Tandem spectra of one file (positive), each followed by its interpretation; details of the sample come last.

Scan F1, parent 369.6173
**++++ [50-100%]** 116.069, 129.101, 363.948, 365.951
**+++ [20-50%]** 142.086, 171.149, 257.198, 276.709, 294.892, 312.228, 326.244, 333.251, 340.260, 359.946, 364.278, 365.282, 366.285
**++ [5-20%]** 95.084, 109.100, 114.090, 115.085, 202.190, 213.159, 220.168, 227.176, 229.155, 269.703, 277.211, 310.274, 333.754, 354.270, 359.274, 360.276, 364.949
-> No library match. Formula: undetermined. By mass alone: 116.069 C5H10NO2+, 115.085 C5H11N2O+. It comes off at 5.6 min.

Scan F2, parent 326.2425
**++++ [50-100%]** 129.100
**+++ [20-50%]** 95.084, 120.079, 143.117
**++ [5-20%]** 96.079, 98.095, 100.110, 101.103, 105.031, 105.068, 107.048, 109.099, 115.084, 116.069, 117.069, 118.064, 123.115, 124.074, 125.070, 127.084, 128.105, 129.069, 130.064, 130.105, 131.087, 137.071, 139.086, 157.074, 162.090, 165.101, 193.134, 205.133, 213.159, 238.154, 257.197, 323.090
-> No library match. Ranked ion formulas (unconfirmed): C17H32N3O3+ 0.32. By mass alone: 116.069 C5H10NO2+, 115.084 C5H11N2O+, 100.110 C6H14N+, 98.095 C6H12N+. It comes off at 5.7 min.

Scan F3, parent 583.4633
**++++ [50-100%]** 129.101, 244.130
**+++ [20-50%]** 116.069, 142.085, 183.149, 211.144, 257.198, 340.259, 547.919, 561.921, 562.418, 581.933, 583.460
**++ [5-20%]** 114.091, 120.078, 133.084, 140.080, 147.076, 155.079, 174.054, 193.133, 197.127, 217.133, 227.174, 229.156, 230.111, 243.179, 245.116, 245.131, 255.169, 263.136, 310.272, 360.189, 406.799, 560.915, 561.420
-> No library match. Formula: undetermined. By mass alone: 116.069 C5H10NO2+. It comes off at 6.5 min.

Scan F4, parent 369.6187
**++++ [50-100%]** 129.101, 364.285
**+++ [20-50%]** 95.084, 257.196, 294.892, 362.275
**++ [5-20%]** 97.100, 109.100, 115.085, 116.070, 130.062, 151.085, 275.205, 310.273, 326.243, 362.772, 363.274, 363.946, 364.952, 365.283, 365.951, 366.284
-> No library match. Formula: undetermined. By mass alone: 116.070 C5H10NO2+, 115.085 C5H11N2O+, 97.100 C7H13+. It comes off at 6.8 min.

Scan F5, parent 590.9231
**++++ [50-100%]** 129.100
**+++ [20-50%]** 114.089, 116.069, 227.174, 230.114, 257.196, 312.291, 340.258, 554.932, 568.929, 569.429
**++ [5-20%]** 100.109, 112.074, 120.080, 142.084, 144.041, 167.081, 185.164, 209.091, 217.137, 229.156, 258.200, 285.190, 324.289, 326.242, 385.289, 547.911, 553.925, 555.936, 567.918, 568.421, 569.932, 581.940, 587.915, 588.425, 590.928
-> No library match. Formula: undetermined. Losses from the precursor: HNCO to 547.911. By mass alone: 116.069 C5H10NO2+, 100.109 C6H14N+. It comes off at 7.1 min.

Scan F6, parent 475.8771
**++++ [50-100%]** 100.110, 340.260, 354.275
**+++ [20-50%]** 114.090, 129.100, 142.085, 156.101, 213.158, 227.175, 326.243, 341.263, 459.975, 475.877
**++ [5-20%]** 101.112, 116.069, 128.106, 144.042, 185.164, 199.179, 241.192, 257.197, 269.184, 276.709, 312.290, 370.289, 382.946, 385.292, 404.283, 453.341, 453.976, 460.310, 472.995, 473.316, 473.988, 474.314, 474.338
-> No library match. Formula: undetermined. By mass alone: 116.069 C5H10NO2+, 100.110 C6H14N+. It comes off at 7.1 min.

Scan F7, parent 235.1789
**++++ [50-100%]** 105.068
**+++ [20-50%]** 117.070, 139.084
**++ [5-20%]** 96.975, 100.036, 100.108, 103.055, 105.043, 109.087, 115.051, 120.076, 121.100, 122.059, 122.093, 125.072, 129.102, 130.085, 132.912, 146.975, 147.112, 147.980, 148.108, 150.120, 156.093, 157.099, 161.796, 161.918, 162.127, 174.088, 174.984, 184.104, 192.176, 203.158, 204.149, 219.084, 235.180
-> C14H23N2O+; most likely C14H22N2O as [M+H]+. No structure assigned. This scan alone may not settle the call. It comes off at 8.3 min.
Peaks: 105.043 = C6H5N2+ | 105.068 = C8H9+ | 117.070 = C9H9+ | 121.100 = C9H13+ | 122.059 = C7H8NO+ | 139.084 = C7H11N2O+ (loss of C7H12) | 157.099 = C12H13+ (loss of C2H10N2O) | 162.127 = C11H16N+ (loss of C3H7NO) | 235.180 = C14H23N2O+ precursor
Ranked candidates for C14H22N2O [M+H]+: 2-(4,5,6,7-tetrahydrobenzimidazol-1-yl)cycloheptan-1-ol, OC1CCCCCC1n1cnc2c1CCCC2: 0.06 | CC1CCC(O)C(n2cnc3c2CCCC3)C1: 0.04 | other: 0.90

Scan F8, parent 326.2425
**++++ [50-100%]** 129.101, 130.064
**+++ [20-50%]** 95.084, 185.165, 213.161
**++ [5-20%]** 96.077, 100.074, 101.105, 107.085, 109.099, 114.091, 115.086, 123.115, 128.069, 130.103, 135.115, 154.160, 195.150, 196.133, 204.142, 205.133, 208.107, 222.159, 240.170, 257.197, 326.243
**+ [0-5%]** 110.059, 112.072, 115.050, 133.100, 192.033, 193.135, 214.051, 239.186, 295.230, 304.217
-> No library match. Ranked ion formulas (unconfirmed): C17H32N3O3+ 0.35. By mass alone: 115.086 C5H11N2O+, 107.085 C8H11+, 101.105 C5H13N2+. It comes off at 8.3 min.

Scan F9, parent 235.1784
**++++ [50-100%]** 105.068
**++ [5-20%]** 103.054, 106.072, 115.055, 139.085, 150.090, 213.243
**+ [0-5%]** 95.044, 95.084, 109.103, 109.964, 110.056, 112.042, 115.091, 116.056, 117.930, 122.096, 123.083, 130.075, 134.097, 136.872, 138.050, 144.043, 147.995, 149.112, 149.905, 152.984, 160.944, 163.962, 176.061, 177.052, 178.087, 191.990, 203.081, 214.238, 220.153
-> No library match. Ranked ion formulas (unconfirmed): C14H23N2O+ 0.31. By mass alone: 103.054 C8H7+. It comes off at 8.5 min.

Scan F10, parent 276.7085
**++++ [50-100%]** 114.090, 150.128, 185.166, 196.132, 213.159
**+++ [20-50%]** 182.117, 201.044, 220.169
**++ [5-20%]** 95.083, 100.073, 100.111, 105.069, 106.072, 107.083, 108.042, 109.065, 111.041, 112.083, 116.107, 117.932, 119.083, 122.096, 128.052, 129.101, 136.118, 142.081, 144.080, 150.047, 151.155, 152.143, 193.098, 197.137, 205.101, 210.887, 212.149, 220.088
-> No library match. Formula: undetermined. It comes off at 8.6 min.

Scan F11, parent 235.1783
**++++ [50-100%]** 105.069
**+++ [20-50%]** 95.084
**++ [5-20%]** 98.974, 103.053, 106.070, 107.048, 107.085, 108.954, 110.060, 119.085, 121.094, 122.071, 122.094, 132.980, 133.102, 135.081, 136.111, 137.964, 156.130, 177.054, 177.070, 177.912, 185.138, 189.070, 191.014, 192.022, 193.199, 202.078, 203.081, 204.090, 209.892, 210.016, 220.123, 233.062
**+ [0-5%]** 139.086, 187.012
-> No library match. Ranked ion formulas (unconfirmed): C14H23N2O+ 0.19. By mass alone: 107.085 C8H11+. It comes off at 8.9 min.

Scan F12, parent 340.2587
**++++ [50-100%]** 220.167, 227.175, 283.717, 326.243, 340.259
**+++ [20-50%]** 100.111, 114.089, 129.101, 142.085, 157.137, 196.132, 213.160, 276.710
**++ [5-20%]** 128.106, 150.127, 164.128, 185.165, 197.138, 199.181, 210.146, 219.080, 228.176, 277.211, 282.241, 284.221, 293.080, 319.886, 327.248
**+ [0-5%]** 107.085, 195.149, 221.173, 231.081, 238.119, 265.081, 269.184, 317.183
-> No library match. Ranked ion formulas (unconfirmed): C18H34N3O3+ 0.22. By mass alone: 150.127 C10H16N+, 100.111 C6H14N+. It comes off at 9.0 min.

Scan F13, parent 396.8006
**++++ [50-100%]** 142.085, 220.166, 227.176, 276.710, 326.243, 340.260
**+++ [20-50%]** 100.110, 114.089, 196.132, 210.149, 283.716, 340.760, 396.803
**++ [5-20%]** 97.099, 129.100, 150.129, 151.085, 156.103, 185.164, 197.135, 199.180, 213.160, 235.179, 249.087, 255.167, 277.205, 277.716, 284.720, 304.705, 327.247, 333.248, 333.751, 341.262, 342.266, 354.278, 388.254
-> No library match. Formula: undetermined. By mass alone: 100.110 C6H14N+, 97.099 C7H13+. It comes off at 9.5 min.

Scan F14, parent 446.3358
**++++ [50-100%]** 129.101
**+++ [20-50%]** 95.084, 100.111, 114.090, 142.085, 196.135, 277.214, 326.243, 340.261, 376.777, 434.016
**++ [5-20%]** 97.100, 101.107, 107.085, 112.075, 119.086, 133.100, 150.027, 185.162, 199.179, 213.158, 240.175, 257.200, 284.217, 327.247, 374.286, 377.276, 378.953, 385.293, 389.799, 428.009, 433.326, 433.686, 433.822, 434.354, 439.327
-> Ion formula probably C26H44N3O3+. It comes off at 9.6 min.
Peaks: 95.084 = C7H11+ | 97.100 = C7H13+ | 100.111 = C6H14N+ | 101.107 = C5H13N2+ | 107.085 = C8H11+ | 112.075 = C6H10NO+ | 114.090 = C6H12NO+ | 119.086 = C9H11+ | 133.100 = C10H13+ | 142.085 = C7H12NO2+ | 150.027 = C6H4N3O2+ | 185.162 = C10H21N2O+ | 199.179 = C11H23N2O+ | 213.158 = C11H21N2O2+ | 240.175 = C17H22N+ | 257.200 = C17H25N2+ | 277.214 = C18H29O2+ | 284.217 = C16H30NO3+ | 340.261 = C23H34NO+ | 377.276 = C22H37N2O3+ (loss of C4H7N)
Ranked candidates for C26H43N3O3 [M+H]+: CC(=O)NC1CCN(C(=O)CC2CC(C(C)C)C(CNC(=O)C3CCCCC3)C=C2C)C1: 0.38 | other: 0.62

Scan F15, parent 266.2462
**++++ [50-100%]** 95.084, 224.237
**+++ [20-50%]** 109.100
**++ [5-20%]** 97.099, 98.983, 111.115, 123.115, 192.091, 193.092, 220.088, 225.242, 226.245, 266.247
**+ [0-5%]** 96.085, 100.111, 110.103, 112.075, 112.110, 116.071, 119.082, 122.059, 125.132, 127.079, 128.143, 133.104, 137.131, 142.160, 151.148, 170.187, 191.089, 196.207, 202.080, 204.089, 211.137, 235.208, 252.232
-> Composition C17H32NO+; not identified further. This scan alone may not settle the call. It comes off at 10.1 min.
Peaks: 95.084 = C7H11+ | 97.099 = C7H13+ | 109.100 = C8H13+ | 111.115 = C8H15+ | 123.115 = C9H15+ | 224.237 = C15H30N+ (loss of C2H2O) | 266.247 = C17H32NO+ precursor

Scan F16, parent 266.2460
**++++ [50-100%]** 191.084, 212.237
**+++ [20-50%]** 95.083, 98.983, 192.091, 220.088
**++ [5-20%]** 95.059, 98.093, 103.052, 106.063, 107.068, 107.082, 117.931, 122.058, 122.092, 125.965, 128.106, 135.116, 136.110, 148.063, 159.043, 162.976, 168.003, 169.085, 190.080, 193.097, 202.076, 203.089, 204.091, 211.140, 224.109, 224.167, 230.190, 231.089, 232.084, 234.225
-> Ion formula probably C17H32NO+. Much of the strong signal is not assigned to this ion. It comes off at 10.2 min.

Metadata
Organism: Xenorhabdus
MS platform: impact
Preparation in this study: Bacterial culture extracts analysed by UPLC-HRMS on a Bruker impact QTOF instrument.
Data set: Xenorhabdus Photorhabdus GoetheUni
